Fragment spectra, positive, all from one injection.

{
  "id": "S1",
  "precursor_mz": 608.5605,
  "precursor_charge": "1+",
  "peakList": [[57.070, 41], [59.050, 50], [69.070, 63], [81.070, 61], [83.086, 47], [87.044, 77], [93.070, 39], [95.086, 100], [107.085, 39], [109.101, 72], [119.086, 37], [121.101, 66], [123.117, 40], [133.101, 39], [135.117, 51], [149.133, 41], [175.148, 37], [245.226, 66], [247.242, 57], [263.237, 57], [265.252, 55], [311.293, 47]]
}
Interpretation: Ion formula probably C38H74NO4+. Confidence 0.86. tR 6.9 min.
Candidates for C38H70O4 [M+NH4]+, with the chance of each: Polyoxyethylene dioleate, CCCCCCCCC=CCCCCCCCC(=O)OCCOC(=O)CCCCCCCC=CCCCCCCCC, p=25%; 2-[(9Z,12Z)-octadeca-9,12-dienoyl]oxyicosanoic acid, CCCCCC=CCC=CCCCCCCCC(=O)OC(CCCCCCCCCCCCCCCCCC)C(=O)O, p=3%; not listed, p=72%
Peak assignments: 311.293: C20H39O2+; 265.252: C18H33O+; 263.237: C18H31O+; 247.242: C18H31+; 245.226: C18H29+; 175.148: C13H19+; 149.133: C11H17+; 135.117: C10H15+; 123.117: C9H15+; 119.086: C9H11+; 109.101: C8H13+; 107.085: C8H11+; 95.086: C7H11+; 93.070: C7H9+; 87.044: C4H7O2+; 83.086: C6H11+; 81.070: C6H9+; 69.070: C5H9+; 59.050: C3H7O+; 57.070: C4H9+

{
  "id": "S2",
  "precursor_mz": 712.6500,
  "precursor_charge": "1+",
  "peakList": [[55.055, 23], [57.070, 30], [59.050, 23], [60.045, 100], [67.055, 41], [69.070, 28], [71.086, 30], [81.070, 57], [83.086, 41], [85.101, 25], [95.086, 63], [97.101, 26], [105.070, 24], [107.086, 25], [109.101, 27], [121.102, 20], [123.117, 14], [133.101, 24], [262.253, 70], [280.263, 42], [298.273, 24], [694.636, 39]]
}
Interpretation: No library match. Formula: undetermined. Fragments with one fitting formula: 123.117 C9H15+, 109.101 C8H13+, 107.086 C8H11+, 105.070 C8H9+, 97.101 C7H13+, 95.086 C7H11+, 85.101 C6H13+, 83.086 C6H11+, 81.070 C6H9+, 71.086 C5H11+, 69.070 C5H9+, 67.055 C5H7+, 60.045 C2H6NO+, 59.050 C3H7O+, 57.070 C4H9+, 55.055 C4H7+. tR 6.9 min.

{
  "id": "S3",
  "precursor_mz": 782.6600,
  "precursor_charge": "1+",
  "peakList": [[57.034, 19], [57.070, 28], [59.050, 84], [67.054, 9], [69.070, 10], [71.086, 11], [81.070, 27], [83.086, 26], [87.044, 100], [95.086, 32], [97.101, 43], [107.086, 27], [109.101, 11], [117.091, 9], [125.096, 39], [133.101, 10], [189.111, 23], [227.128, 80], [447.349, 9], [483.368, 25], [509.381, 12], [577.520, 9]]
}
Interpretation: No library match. Formula: undetermined. Fragments with one fitting formula: 109.101 C8H13+, 107.086 C8H11+, 97.101 C7H13+, 95.086 C7H11+, 87.044 C4H7O2+, 83.086 C6H11+, 81.070 C6H9+, 71.086 C5H11+, 69.070 C5H9+, 67.054 C5H7+, 59.050 C3H7O+, 57.070 C4H9+, 57.034 C3H5O+. tR 7.0 min.

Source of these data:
Organism or sample type: Homo sapiens
Acquired on: Q Exactive
Sample metadata: method: C18 positive ESI, Q Exactive; clinical group: healthy; extract: ethanol-water (9:1); material: anal region
Data set: Amerindians UrbanizationGradient
Tags: feces, urine, skin, urban
